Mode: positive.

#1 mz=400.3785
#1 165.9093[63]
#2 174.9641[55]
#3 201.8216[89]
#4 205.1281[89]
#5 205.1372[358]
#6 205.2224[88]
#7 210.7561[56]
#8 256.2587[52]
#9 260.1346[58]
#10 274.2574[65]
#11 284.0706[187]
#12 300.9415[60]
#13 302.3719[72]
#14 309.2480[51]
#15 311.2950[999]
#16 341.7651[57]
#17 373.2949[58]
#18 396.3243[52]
Best ion formula, uncertain: C24H50NO3+. RT 30.7 min.
Assigned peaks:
  311.2950 = C20H39O2+ loss of C4H11NO

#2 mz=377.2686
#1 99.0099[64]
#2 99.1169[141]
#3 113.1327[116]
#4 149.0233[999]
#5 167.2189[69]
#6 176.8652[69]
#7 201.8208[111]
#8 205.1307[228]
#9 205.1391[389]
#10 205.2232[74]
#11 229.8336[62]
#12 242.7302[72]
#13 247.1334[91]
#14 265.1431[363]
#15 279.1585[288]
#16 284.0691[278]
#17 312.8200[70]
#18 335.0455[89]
By mass alone: 113.1327 C8H17+, 99.1169 C7H15+. No confident formula. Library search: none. RT 33.6 min.

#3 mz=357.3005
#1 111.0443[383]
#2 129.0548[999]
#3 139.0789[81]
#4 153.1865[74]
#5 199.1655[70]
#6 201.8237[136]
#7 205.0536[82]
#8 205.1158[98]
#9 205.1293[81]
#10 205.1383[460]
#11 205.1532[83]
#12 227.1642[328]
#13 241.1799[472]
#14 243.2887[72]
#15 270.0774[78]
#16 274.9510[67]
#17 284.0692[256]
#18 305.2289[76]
By mass alone: 129.0548 C6H9O3+, 111.0443 C6H7O2+. No confident formula. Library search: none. RT 35.1 min.

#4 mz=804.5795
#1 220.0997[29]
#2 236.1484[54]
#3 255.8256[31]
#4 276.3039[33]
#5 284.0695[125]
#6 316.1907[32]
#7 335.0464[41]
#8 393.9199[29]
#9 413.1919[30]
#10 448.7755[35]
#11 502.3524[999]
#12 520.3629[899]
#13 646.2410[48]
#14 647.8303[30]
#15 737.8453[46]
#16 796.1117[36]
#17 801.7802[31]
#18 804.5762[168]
C50H78NO7+; most likely C50H77NO7 as [M+H]+. No structure assigned. This scan alone may not settle the call. RT 36.0 min.
Assigned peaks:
  804.5762 = C50H78NO7+ (precursor)
  520.3629 = C30H50NO6+
  502.3524 = C30H48NO5+
  236.1484 = C10H22NO5+

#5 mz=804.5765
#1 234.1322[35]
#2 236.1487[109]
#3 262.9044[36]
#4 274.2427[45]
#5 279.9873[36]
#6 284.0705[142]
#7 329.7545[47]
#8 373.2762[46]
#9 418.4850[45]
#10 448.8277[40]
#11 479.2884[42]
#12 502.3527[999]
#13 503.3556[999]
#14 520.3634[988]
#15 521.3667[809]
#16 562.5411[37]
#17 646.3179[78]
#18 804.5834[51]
Best ion formula, uncertain: C50H78NO7+. This scan alone may not settle the call. RT 37.7 min.
Assigned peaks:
  804.5834 = C50H78NO7+ (precursor)
  520.3634 = C30H50NO6+
  502.3527 = C30H48NO5+
  236.1487 = C10H22NO5+

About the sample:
Organism or sample type: Chlorella sorokiniana
Instrument: LTQ Orbitrap
This injection: material: culture
Data set: Thesis - Chapter 3: Extraction Solvent
Tags: Microalgae
